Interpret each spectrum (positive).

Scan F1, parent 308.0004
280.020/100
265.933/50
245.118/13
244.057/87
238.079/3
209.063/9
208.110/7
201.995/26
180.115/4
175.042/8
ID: Likely inorganic or metal-containing ion. This scan alone may not settle the call. (p = 0.78). Retention time: 3392 s. Energy setting: 35.

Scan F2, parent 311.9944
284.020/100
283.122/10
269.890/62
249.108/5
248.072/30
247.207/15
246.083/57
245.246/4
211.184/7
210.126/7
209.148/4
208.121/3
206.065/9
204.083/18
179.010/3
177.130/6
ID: Likely inorganic or metal-containing ion. This scan alone may not settle the call. (p = 0.78). Retention time: 3398 s. Energy setting: 35.

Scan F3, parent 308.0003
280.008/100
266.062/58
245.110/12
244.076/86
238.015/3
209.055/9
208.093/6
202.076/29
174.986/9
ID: Likely inorganic or metal-containing ion. This scan alone may not settle the call. (p = 0.78). Retention time: 3391 s. Energy setting: 35.

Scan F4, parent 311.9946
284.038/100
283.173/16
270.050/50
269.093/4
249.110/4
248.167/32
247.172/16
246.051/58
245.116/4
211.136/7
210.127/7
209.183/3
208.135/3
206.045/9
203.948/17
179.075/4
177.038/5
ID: Likely inorganic or metal-containing ion. This scan alone may not settle the call. (p = 0.78). Retention time: 3399 s. Energy setting: 35.

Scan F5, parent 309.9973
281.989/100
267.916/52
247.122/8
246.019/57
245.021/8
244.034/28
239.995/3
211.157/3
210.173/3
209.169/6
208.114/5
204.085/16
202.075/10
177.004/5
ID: Likely inorganic or metal-containing ion. This scan alone may not settle the call. (p = 0.78). Retention time: 3397 s. Energy setting: 35.

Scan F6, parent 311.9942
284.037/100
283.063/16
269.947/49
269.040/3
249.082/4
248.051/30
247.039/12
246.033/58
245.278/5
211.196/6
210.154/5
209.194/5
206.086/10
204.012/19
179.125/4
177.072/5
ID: Likely inorganic or metal-containing ion. This scan alone may not settle the call. (p = 0.78). Retention time: 3395 s. Energy setting: 35.

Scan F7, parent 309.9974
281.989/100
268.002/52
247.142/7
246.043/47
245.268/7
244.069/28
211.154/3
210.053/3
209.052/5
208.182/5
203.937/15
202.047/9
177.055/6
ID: Likely inorganic or metal-containing ion. This scan alone may not settle the call. (p = 0.78). Retention time: 3399 s. Energy setting: 35.

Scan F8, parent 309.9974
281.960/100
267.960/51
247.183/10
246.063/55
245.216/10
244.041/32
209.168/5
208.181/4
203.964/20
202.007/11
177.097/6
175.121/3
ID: Likely inorganic or metal-containing ion. This scan alone may not settle the call. (p = 0.78). Retention time: 3396 s. Energy setting: 35.

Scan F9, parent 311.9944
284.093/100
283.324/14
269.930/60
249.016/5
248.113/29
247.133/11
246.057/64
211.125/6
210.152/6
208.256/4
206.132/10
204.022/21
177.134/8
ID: Likely inorganic or metal-containing ion. This scan alone may not settle the call. (p = 0.78). Retention time: 3393 s. Energy setting: 35.

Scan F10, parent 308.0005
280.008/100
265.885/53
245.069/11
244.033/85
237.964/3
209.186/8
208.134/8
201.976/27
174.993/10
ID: Likely inorganic or metal-containing ion. This scan alone may not settle the call. (p = 0.78). Retention time: 3395 s. Energy setting: 35.

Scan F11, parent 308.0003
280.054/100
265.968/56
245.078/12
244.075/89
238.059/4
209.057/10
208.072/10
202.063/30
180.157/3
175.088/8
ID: Likely inorganic or metal-containing ion. This scan alone may not settle the call. (p = 0.78). Retention time: 3397 s. Energy setting: 35.

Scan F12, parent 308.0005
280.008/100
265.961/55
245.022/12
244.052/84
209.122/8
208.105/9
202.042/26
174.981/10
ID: Likely inorganic or metal-containing ion. This scan alone may not settle the call. (p = 0.78). Retention time: 3399 s. Energy setting: 35.

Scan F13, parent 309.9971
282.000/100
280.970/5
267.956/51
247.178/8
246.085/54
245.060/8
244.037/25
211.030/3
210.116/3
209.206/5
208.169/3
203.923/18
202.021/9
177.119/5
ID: Likely inorganic or metal-containing ion. This scan alone may not settle the call. (p = 0.78). Retention time: 3394 s. Energy setting: 35.

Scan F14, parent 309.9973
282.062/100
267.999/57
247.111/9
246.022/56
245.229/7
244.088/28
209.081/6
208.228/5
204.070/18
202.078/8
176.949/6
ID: Likely inorganic or metal-containing ion. This scan alone may not settle the call. (p = 0.78). Retention time: 3392 s. Energy setting: 35.

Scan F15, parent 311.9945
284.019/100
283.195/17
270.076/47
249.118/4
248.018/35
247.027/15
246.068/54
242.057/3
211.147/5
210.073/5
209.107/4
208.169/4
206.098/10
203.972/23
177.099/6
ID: Likely inorganic or metal-containing ion. This scan alone may not settle the call. (p = 0.78). Retention time: 3396 s. Energy setting: 35.

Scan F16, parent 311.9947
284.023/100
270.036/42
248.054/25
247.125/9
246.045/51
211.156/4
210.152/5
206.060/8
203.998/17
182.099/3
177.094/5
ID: Likely inorganic or metal-containing ion. This scan alone may not settle the call. (p = 0.78). Retention time: 3390 s. Energy setting: 35.

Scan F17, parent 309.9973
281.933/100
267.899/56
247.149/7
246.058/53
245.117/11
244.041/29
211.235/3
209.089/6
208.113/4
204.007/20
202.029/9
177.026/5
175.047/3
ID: Likely inorganic or metal-containing ion. This scan alone may not settle the call. (p = 0.78). Retention time: 3391 s. Energy setting: 35.

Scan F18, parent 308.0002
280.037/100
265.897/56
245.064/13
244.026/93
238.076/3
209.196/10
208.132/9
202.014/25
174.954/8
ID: Likely inorganic or metal-containing ion. This scan alone may not settle the call. (p = 0.78). Retention time: 3394 s. Energy setting: 35.

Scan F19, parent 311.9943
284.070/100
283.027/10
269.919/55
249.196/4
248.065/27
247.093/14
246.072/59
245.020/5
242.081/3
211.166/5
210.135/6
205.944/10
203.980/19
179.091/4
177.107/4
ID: Likely inorganic or metal-containing ion. This scan alone may not settle the call. (p = 0.78). Retention time: 3392 s. Energy setting: 35.

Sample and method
Species named by the depositors: Brassica oleracea var. capitata
MS platform: LTQ-FT (Thermo Fisher Scientific)
Sample metadata: cultivar: Teruyoshi; tissue: leaf; organism: Brassica oleracea var. capitata
Dataset: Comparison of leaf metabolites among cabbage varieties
